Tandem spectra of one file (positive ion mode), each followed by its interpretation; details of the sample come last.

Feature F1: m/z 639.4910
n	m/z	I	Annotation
1	60.0449	137	C2H6NO+
2	69.0701	42	C5H9+
3	83.0857	87	C6H11+
4	88.0396	77	C3H6NO2+
5	95.0855	44	C7H11+
6	97.1011	68	C7H13+
7	106.0498	483	C3H8NO3+
8	116.0340	46	C4H6NO3+
9	121.1008	62	C9H13+
10	123.1167	37
11	135.1163	63	C10H15+
12	145.0601	892	C5H9N2O3+
13	149.1316	47	C11H17+
14	163.0706	87	C5H11N2O4+
15	219.2091	61
16	237.2203	1000	C16H29O+
17	266.2466	524	C17H32NO+
18	284.2561	45
19	294.2413	333	C18H32NO2+
20	312.2526	111	C18H34NO3+
21	381.2728	308	C21H37N2O4+
22	399.2835	157	C21H39N2O5+
Result: Likely formula C36H66N2O7 ([M+H]+, ion C36H67N2O7+). tR 1319 s.
Candidates for C36H66N2O7 [M+H]+, with the chance of each: CC(C)CCCCCCCC=CCCC(=O)OC(CCCCCCCCCCC(C)C)CC(=O)NCC(=O)NC(CO)C(=O)O, p=0.30; CCCCCC=CCCCCCCCC(=O)OC(CCCCCCCC)CCCCCCC(=O)NCC(=O)NC(CO)C(=O)O, p=0.11; other, p=0.59

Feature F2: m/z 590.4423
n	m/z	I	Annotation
1	55.0548	33
2	57.0704	50	C4H9+
3	67.0546	36
4	69.0703	66	C5H9+
5	71.0859	18
6	81.0703	83	C6H9+
7	83.0858	69	C6H11+
8	87.0443	27
9	95.0855	59	C7H11+
10	97.1012	53	C7H13+
11	109.1009	45	C8H13+
12	111.1168	30
13	121.1009	49	C9H13+
14	123.1163	33
15	124.0058	51	C2H6NO3S+
16	135.1164	41	C10H15+
17	149.1324	18
18	150.0214	115	C4H8NO3S+
19	236.2361	159	C16H30N+
20	250.2519	681	C17H32N+
21	318.2082	267	C16H32NO3S+
22	332.2239	1000	C17H34NO3S+
Result: Tentatively CC(C)CCCCCCCCCC=CC(O)C(CS(=O)(=O)O)NC(=O)C(O)CCCCCCCCCCC(C)C or a related isomer (C32H63NO6S, [M+H]+). Class: Fatty Acyls. tR 1317 s.
Candidates, with the chance of each: CC(C)CCCCCCCCCC=CC(O)C(CS(=O)(=O)O)NC(=O)C(O)CCCCCCCCCCC(C)C as [M+H]+, p=0.34; CCCCCCCCCCCCC=CC(O)C(CS(=O)(=O)O)NC(=O)C(O)CCCCCCCCCCCCC as [M+H]+, p=0.10; RIF-1, CC(C)CCCCCCCCCCC(O)C(=O)NC(CS(=O)(=O)O)C(O)CC(O)CCCCCCCCCC(C)C as [M+H-H2O]+, p=0.03; other, p=0.53

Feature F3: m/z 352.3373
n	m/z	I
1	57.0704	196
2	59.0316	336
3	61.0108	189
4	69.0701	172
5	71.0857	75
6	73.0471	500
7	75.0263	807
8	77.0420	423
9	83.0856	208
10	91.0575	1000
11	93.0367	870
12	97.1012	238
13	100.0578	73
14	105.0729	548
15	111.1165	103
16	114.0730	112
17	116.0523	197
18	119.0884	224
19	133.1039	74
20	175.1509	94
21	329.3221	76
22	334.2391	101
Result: By mass alone: 111.1165 C8H15+, 97.1012 C7H13+, 83.0856 C6H11+, 71.0857 C5H11+, 69.0701 C5H9+, 57.0704 C4H9+. tR 1321 s.

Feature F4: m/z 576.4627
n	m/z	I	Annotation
1	55.0547	130	C4H7+
2	57.0704	161	C4H9+
3	67.0545	236	C5H7+
4	69.0703	450	C5H9+
5	71.0859	115	C5H11+
6	81.0701	511	C6H9+
7	83.0858	325	C6H11+
8	89.0599	275
9	93.0697	93	C7H9+
10	95.0856	458	C7H11+
11	97.1012	300	C7H13+
12	109.1010	247	C8H13+
13	111.1166	133	C8H15+
14	121.1009	181	C9H13+
15	123.1166	144	C9H15+
16	124.0058	258	C2H6NO3S+
17	133.0854	171
18	135.1163	194	C10H15+
19	277.2155	93	C18H29O2+
20	334.2397	1000	C17H36NO3S+
21	352.2503	381	C17H38NO4S+
22	558.4504	101
Result: Likely formula C32H65NO5S ([M+H]+, ion C32H66NO5S+). Class: Fatty Acyls. This scan alone may not settle the call. tR 1317 s.

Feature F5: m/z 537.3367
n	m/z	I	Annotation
1	58.0738	39
2	69.0702	84	C5H9+
3	71.0860	59	C5H11+
4	79.0253	40
5	81.0058	40
6	81.0701	165	C6H9+
7	83.0858	78	C6H11+
8	85.1015	58	C6H13+
9	95.0855	188	C7H11+
10	96.0894	53
11	109.1011	99	C8H13+
12	111.1159	40	C8H15+
13	134.8209	39
14	137.1308	51
15	144.9911	43
16	150.9677	38
17	196.8922	50
18	223.1302	60	C11H20NaO3+
19	300.0612	64
20	388.7513	52
21	537.3392	1000	C28H50NaO8+ precursor
Result: Best ion formula, uncertain: C28H50NaO8+. Another ion of the same compound would help confirm this. tR 1320 s.

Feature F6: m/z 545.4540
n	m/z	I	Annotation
1	55.0548	150	C4H7+
2	57.0705	213	C4H9+
3	67.0546	648	C5H7+
4	69.0704	463	C5H9+
5	71.0860	148	C5H11+
6	81.0701	835	C6H9+
7	83.0858	440	C6H11+
8	93.0700	277	C7H9+
9	95.0856	1000	C7H11+
10	97.1012	260	C7H13+
11	107.0855	248	C8H11+
12	109.1009	555	C8H13+
13	111.1168	166	C8H15+
14	121.1010	412	C9H13+
15	123.1164	384	C9H15+
16	133.1006	145	C10H13+
17	135.1164	435	C10H15+
18	149.1323	147	C11H17+
19	235.1288	328
20	471.4196	266	C32H55O2+ loss of C3H6O2
21	489.4291	239	C32H57O3+ loss of C3H4O
22	545.4554	700	C35H61O4+ precursor
Result: Best ion formula, uncertain: C35H61O4+. tR 1318 s.

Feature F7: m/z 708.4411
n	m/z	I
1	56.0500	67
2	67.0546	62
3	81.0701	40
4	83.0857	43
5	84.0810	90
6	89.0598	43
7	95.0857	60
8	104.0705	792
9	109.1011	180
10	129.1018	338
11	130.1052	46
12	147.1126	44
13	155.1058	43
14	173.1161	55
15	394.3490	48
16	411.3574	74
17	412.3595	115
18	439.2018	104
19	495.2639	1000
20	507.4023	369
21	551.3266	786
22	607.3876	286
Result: By mass alone: 109.1011 C8H13+, 104.0705 C4H10NO2+, 95.0857 C7H11+, 84.0810 C5H10N+, 67.0546 C5H7+, 56.0500 C3H6N+. tR 1318 s.

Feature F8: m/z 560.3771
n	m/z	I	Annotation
1	54.9593	31
2	57.0704	476	C4H9+
3	73.0287	1000	C3H5O2+
4	87.0445	48	C4H7O2+
5	89.0598	623	C4H9O2+
6	121.0647	220	C8H9O+
7	133.0854	506	C6H13O3+
8	147.0798	71	C10H11O+
9	165.0902	286	C10H13O2+
10	177.1118	72	C8H17O4+
11	209.1165	137	C12H17O3+
12	216.8321	32
13	233.1883	289
14	277.2150	491	C18H29O2+
15	288.0512	32
16	359.2073	33
Result: Likely formula C29H50O9 ([M+NH4]+, ion C29H54NO9+). Class: Benzene and substituted derivatives. tR 1315 s.
Candidates for C29H50O9 [M+NH4]+, with the chance of each: CC(C)(C)CC(C)(C)c1ccc(OCCOCCOCCOCCOCCOCCOCCOC=O)cc1 (in silico), p=0.16; other, p=0.84

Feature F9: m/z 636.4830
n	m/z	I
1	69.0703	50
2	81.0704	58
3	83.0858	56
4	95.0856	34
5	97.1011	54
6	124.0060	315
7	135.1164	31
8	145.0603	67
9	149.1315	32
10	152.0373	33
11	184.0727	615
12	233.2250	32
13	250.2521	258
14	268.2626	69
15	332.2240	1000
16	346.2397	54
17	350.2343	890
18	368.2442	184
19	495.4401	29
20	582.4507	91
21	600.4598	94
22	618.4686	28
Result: By mass alone: 145.0603 C5H9N2O3+, 97.1011 C7H13+, 83.0858 C6H11+, 81.0704 C6H9+. tR 1318 s.

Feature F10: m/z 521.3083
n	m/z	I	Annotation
1	55.0548	47	C4H7+
2	57.0704	214	C4H9+
3	67.0547	103	C5H7+
4	69.0703	200	C5H9+
5	71.0860	153	C5H11+
6	81.0701	196	C6H9+
7	83.0857	182	C6H11+
8	85.1013	70	C6H13+
9	93.0701	49	C7H9+
10	95.0855	241	C7H11+
11	97.0650	58	C6H9O+
12	97.1013	118	C7H13+
13	107.0853	62	C8H11+
14	109.1011	178	C8H13+
15	111.1166	65	C8H15+
16	121.1010	114	C9H13+
17	123.1166	96	C9H15+
18	125.1321	26	C9H17+
19	135.1163	133	C10H15+
20	137.1320	26	C10H17+
21	149.1322	68	C11H17+
22	521.3099	1000	C24H50NaO8S+ precursor
Result: Likely formula C24H50O8S ([M+Na]+, ion C24H50NaO8S+). Another ion of the same compound would help confirm this. tR 1314 s.

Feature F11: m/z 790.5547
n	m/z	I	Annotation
1	55.0548	33
2	56.0501	114	C3H6N+
3	57.0704	28
4	67.0546	64	C5H7+
5	69.0703	100	C5H9+
6	81.0701	137	C6H9+
7	83.0857	109	C6H11+
8	93.0700	30
9	95.0856	148	C7H11+
10	97.1012	100	C7H13+
11	104.0705	1000	C4H10NO2+
12	107.0854	32
13	109.1010	98	C8H13+
14	111.1167	50	C8H15+
15	121.1008	92	C9H13+
16	123.1164	49	C9H15+
17	135.1163	89	C10H15+
18	137.1318	30
19	149.1316	52	C11H17+
20	219.2097	34
21	237.2202	70	C16H29O+
22	589.5165	572	C38H69O4+
Result: Probably PS 36:1, C42H80NO10P, as [M+H]+. tR 1320 s.

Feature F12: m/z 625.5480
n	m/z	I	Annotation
1	69.0703	17
2	70.0655	308	C4H8N+
3	81.0701	16
4	83.0857	21
5	84.0810	170	C5H10N+
6	101.0708	15
7	115.0864	1000	C5H11N2O+
8	116.0701	64	C5H10NO2+
9	129.1019	174	C6H13N2O+
10	130.0493	16
11	130.0858	46	C6H12NO2+
12	133.0966	18
13	147.1117	21
14	237.2202	20
15	347.3042	97
16	357.3083	35
17	365.2728	15
18	365.3147	212	C22H41N2O2+
19	366.2998	105	C22H40NO3+
20	383.3258	246	C22H43N2O3+
21	401.3367	63	C22H45N2O4+
22	625.5420	40
Result: Likely formula C37H72N2O5 ([M+H]+, ion C37H73N2O5+). Class: Carboxylic acids and derivatives. tR 1313 s.
Candidates for C37H72N2O5 [M+H]+, with the chance of each: Ornithine-containing lipid, CC(C)CCCCCCCCCCCC(=O)OC(CCCCCCCCCCCC(C)C)CC(=O)NC(CCCN)C(=O)O, p=0.15; CCCCCCCCCCCCCCC(CC(=O)NC(CCCN)C(=O)O)OC(=O)CCCCCCCCCCCC(C)C (in silico), p=0.06; CCCCCCCCCCCCCCC(=O)OC(CCCCCCCCCCCCCC)CC(=O)NC(CCCN)C(=O)O (in silico), p=0.03; other, p=0.76

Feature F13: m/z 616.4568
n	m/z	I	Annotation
1	74.0968	39
2	79.0543	24
3	83.0856	32
4	95.0853	31
5	97.1008	31
6	107.0848	25
7	121.1009	32
8	123.1172	31
9	128.9023	21
10	150.0215	171	C4H8NO3S+
11	184.0723	263	C9H12O4+•
12	248.2354	28
13	250.2518	694	C17H32N+
14	262.2523	118	C18H32N+
15	277.1807	36
16	332.2240	1000	C17H34NO3S+
17	344.2243	57	C18H34NO3S+
18	389.7839	25
19	475.3394	36
Result: Best ion formula, uncertain: C34H66NO6S+. tR 1314 s.

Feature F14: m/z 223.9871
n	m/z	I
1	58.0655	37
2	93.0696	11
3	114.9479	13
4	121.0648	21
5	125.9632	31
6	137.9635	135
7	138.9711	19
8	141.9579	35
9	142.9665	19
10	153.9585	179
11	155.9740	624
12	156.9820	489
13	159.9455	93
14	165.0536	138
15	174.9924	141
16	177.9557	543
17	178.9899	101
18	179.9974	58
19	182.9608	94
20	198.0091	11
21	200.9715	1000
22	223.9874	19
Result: Reads as inorganic or metal-containing ion. tR 1314 s.

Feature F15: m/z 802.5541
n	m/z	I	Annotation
1	56.0501	103	C3H6N+
2	67.0546	89	C5H7+
3	69.0703	27
4	81.0701	141	C6H9+
5	83.0858	104	C6H11+
6	95.0853	193	C7H11+
7	97.1013	104	C7H13+
8	104.0706	1000	C4H10NO2+
9	109.1013	177	C8H13+
10	111.1166	35
11	121.1010	27
12	123.1169	38
13	129.9299	23
14	135.1166	41	C10H15+
15	149.1323	37
16	161.1313	22
17	175.1471	26
18	184.0726	122	C5H15NO4P+
19	245.2246	31
20	339.2882	371	C21H39O3+
21	393.2985	42	C24H41O4+
22	601.5176	244	C39H69O4+
Result: A weak lead: PS 37:2, C43H80NO10P, [M+H]+. tR 1316 s.

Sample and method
Organism or sample type: Olleya algicola
Acquired on: Q Exactive Plus
Preparation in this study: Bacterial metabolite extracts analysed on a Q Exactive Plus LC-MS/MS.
Run details: material: bacterial metabolite extract; setting: Wadden Sea isolate
Study: microbeMASST submission MPI Bremen
